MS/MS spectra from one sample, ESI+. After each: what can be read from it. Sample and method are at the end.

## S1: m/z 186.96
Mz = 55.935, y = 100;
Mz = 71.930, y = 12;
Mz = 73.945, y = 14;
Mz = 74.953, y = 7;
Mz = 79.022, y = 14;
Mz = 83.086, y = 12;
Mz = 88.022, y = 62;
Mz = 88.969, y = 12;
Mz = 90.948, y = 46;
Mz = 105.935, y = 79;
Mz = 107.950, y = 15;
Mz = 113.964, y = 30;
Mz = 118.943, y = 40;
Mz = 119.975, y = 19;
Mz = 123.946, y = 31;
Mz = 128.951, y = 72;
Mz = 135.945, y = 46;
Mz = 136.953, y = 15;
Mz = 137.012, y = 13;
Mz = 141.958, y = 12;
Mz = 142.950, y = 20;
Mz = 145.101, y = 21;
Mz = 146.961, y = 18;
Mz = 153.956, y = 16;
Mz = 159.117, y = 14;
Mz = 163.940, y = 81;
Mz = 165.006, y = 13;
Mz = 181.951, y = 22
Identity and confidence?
Reads as inorganic or metal-containing ion. Confidence 0.80. RT 4.2 min.

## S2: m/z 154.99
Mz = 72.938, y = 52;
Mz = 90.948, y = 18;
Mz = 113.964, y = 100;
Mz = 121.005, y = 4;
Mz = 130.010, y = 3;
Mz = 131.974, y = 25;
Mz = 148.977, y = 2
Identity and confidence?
Reads as inorganic or metal-containing ion. Confidence 0.80. RT 4.2 min.

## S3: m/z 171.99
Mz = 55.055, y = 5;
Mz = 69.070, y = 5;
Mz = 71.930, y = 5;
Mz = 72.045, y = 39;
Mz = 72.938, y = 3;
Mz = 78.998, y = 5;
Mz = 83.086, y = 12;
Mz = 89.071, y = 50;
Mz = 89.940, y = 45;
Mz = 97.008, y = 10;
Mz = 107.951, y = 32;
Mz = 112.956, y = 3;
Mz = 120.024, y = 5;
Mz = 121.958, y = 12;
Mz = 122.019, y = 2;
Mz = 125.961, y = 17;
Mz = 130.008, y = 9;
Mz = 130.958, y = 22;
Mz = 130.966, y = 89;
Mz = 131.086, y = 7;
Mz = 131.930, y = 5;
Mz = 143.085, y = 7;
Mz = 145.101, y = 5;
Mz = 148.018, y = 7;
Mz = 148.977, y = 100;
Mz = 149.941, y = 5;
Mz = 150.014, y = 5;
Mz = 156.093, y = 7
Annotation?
Reads as inorganic or metal-containing ion. Confidence 0.80. RT 4.2 min.

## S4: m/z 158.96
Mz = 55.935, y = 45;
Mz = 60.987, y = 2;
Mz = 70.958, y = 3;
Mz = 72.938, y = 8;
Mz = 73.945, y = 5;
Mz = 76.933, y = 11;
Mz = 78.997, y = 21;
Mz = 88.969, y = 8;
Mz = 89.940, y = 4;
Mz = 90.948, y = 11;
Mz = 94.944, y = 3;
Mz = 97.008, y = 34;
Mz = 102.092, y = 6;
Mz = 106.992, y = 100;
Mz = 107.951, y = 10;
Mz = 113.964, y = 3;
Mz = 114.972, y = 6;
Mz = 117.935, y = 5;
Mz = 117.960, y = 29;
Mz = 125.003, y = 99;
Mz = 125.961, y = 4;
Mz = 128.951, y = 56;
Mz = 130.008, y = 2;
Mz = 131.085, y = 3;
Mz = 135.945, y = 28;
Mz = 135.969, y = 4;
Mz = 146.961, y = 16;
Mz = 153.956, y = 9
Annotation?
Reads as calcium adduct ion (CaC4H2NO2Na+). Confidence 0.69. RT 4.3 min.

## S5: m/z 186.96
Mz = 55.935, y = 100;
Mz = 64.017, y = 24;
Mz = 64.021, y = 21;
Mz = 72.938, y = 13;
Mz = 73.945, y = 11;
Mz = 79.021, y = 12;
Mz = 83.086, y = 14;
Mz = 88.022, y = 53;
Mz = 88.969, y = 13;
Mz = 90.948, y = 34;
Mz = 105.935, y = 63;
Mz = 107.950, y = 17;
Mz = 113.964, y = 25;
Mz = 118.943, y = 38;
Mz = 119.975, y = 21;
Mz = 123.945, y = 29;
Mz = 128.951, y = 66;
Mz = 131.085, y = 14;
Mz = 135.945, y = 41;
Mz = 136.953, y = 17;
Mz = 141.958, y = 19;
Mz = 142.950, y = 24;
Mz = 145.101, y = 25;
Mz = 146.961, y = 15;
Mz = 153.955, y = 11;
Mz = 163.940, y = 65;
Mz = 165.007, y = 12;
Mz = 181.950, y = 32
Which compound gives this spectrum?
Reads as inorganic or metal-containing ion. Confidence 0.80. RT 4.3 min.

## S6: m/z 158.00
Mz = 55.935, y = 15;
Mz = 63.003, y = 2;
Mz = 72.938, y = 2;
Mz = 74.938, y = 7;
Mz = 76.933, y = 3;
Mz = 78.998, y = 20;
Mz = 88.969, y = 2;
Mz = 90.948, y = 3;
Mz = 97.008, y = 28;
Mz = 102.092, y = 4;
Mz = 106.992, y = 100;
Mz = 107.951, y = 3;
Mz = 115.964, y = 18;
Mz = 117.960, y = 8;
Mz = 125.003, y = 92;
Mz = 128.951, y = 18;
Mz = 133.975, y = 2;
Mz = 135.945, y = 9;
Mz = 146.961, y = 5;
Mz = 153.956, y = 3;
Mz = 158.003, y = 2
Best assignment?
Reads as inorganic or metal-containing ion. A better scan would help confirm this. Confidence 0.78. RT 4.3 min.

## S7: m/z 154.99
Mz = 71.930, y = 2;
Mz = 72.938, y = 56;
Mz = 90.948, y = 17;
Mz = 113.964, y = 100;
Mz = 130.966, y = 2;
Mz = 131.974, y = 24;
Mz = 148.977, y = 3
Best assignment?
Reads as inorganic or metal-containing ion. Confidence 0.80. RT 4.3 min.

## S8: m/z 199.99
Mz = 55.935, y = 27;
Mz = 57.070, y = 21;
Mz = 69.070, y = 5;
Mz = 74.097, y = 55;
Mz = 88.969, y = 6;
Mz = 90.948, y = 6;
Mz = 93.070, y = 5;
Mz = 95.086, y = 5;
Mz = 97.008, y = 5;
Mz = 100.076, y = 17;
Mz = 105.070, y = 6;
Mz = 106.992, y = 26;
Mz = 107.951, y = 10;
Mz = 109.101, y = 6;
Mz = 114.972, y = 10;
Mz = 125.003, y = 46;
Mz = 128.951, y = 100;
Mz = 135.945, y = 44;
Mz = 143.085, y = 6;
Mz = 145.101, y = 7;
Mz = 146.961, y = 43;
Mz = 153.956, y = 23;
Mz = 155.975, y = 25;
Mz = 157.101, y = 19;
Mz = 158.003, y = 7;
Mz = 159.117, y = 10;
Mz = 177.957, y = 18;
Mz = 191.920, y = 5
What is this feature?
Reads as iron adduct ion (FeC4H13O3Cl+). Confidence 0.94. RT 4.3 min.

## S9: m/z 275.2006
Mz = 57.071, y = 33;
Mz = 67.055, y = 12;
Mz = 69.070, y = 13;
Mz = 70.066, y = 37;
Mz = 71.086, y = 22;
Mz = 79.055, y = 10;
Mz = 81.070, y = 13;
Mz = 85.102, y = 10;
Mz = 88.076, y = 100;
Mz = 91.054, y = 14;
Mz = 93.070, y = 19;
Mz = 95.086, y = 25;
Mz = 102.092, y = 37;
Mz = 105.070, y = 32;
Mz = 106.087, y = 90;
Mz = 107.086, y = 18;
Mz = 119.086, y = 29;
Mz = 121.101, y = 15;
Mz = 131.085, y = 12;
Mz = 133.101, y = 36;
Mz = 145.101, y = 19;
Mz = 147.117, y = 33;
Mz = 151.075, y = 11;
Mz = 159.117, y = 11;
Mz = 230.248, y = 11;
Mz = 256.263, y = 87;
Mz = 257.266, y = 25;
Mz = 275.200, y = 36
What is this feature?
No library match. No formula scored well. Low-mass fragments fit 159.117 C12H15+, 145.101 C11H13+, 131.085 C10H11+, 119.086 C9H11+, 107.086 C8H11+, 105.070 C8H9+, 95.086 C7H11+, 93.070 C7H9+, 91.054 C7H7+, 85.102 C6H13+, 81.070 C6H9+, 79.055 C6H7+, 71.086 C5H11+, 70.066 C4H8N+, 69.070 C5H9+, 67.055 C5H7+, 57.071 C4H9+. Commonly read as 70.066 (proline immonium), though other structures fit. RT 4.3 min.

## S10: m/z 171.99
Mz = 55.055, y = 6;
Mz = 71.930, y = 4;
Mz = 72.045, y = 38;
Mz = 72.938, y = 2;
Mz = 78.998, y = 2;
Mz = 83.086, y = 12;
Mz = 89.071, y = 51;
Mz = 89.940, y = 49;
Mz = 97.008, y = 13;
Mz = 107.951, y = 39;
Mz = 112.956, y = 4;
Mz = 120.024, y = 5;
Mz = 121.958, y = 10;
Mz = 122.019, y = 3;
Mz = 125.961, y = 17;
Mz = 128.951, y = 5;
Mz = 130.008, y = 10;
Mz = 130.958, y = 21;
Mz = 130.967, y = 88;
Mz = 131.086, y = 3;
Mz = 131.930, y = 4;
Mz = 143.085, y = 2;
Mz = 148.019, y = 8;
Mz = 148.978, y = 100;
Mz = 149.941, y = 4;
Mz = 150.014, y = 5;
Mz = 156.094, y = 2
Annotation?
Reads as inorganic or metal-containing ion. Confidence 0.80. RT 4.3 min.

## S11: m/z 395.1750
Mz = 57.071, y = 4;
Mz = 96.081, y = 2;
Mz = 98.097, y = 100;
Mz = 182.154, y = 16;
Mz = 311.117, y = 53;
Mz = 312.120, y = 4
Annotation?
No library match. No formula scored well. Low-mass fragments fit 98.097 C6H12N+. RT 4.3 min.

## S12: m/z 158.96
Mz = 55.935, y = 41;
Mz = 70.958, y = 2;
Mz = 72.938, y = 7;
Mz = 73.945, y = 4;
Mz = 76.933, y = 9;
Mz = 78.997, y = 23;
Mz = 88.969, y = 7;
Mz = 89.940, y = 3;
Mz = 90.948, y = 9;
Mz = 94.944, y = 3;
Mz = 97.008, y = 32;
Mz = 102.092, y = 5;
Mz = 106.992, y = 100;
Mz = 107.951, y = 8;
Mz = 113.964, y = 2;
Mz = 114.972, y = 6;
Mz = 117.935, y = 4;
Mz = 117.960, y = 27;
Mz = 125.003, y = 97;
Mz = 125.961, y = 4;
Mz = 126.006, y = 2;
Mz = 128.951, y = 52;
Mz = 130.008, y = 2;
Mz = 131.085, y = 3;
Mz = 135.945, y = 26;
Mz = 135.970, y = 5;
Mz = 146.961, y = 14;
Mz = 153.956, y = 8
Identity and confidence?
Reads as calcium adduct ion (CaC4H2NO2Na+). Confidence 0.69. RT 4.3 min.

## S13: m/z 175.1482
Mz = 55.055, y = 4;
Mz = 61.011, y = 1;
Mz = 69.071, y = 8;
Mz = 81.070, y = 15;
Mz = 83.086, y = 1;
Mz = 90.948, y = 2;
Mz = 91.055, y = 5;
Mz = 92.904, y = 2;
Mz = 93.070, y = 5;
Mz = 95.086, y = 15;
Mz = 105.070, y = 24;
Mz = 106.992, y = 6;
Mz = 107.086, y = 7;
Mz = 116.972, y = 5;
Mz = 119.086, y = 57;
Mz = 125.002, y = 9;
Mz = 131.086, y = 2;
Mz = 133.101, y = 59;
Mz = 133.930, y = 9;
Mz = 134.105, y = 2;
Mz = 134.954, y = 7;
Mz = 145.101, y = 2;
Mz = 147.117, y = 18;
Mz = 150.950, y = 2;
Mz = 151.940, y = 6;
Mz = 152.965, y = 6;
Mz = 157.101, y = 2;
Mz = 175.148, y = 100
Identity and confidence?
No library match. No formula scored well. Low-mass fragments fit 119.086 C9H11+, 107.086 C8H11+, 105.070 C8H9+, 95.086 C7H11+, 93.070 C7H9+, 91.055 C7H7+, 81.070 C6H9+, 69.071 C5H9+, 55.055 C4H7+. RT 4.3 min.

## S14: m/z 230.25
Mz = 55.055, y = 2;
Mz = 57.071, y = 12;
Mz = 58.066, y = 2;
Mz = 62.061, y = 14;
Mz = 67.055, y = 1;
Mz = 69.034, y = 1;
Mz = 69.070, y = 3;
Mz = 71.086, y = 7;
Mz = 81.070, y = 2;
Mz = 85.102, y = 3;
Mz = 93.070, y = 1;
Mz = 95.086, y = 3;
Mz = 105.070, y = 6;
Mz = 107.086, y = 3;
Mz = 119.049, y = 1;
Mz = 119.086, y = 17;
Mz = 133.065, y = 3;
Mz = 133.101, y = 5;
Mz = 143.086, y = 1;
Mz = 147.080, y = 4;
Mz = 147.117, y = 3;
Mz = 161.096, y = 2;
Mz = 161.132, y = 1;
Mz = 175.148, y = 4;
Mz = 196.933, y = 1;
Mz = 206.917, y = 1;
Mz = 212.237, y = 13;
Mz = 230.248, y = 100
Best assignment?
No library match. No formula scored well. Low-mass fragments fit 85.102 C6H13+, 71.086 C5H11+, 62.061 C2H8NO+, 58.066 C3H8N+, 57.071 C4H9+. RT 4.3 min.

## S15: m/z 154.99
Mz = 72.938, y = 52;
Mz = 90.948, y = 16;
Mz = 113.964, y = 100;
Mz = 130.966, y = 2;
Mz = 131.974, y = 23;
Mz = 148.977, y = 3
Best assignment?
Reads as inorganic or metal-containing ion. Confidence 0.80. RT 4.3 min.

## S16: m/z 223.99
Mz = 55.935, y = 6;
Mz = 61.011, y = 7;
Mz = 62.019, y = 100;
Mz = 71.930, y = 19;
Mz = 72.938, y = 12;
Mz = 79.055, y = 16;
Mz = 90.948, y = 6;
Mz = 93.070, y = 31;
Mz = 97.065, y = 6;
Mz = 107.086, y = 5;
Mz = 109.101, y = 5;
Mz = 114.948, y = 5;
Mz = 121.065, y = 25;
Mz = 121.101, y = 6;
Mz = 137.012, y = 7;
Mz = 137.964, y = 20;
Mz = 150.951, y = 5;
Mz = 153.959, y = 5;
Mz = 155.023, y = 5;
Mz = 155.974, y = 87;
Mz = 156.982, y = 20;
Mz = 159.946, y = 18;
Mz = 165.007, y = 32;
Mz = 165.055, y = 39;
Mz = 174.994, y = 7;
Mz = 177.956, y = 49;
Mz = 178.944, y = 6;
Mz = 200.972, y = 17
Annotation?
Reads as inorganic or metal-containing ion. Confidence 0.80. RT 4.3 min.

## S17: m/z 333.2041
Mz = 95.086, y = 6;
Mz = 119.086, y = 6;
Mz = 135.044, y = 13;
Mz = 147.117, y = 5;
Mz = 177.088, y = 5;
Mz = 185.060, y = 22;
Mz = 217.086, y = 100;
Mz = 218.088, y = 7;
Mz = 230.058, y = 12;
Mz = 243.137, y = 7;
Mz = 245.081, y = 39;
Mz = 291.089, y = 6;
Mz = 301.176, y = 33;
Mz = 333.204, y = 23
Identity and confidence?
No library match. No formula scored well. Low-mass fragments fit 119.086 C9H11+, 95.086 C7H11+. RT 4.3 min.

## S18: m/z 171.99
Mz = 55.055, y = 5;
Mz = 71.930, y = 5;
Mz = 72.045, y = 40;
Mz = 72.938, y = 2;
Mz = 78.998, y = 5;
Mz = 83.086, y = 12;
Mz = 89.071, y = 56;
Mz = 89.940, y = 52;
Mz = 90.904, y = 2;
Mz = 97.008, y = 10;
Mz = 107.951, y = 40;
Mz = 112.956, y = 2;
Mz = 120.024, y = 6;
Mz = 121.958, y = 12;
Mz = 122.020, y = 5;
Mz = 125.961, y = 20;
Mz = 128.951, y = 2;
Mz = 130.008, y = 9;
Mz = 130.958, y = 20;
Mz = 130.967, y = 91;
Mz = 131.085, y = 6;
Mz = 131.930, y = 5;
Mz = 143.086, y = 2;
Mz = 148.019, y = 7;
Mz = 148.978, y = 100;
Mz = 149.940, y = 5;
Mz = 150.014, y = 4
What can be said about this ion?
Reads as inorganic or metal-containing ion. Confidence 0.80. RT 4.4 min.

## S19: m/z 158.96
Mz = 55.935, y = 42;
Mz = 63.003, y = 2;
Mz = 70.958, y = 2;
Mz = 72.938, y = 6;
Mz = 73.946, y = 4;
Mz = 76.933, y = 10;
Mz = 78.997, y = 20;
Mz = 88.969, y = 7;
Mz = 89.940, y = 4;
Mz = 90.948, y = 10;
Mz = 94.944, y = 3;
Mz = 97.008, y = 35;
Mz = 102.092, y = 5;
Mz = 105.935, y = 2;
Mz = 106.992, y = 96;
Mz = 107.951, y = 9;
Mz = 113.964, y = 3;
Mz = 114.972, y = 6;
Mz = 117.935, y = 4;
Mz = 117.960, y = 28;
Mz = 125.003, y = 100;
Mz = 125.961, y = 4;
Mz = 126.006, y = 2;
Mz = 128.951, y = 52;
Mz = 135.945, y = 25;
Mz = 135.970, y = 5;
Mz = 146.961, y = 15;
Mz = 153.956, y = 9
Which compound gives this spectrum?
Reads as calcium adduct ion (CaC4H2NO2Na+). Confidence 0.69. RT 4.4 min.

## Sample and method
Source: Euphorbiaceae
MS platform: Q-Exactive Plus
Preparation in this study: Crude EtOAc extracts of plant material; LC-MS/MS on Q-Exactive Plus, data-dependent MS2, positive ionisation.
Extract: ethyl acetate
Setting: New Caledonia
Material: plant crude extract
Method: Q-Exactive Plus, ddMS2, positive mode
Study: New Caledonian Euphorbiaceae part2
